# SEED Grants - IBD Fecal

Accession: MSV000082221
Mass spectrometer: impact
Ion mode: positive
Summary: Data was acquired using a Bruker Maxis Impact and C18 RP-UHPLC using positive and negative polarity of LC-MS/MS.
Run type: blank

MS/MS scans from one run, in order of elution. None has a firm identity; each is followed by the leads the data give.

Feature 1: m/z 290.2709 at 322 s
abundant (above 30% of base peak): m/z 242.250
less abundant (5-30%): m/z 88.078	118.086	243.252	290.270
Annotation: Tentative composition C16H36NO3+.

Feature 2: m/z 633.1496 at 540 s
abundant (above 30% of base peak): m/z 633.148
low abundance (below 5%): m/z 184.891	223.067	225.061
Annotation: Reads as siloxane background ion. A better scan would help confirm this.

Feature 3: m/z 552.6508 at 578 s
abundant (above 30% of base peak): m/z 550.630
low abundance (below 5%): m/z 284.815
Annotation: Reads as inorganic or metal-containing ion. A better scan would help confirm this.
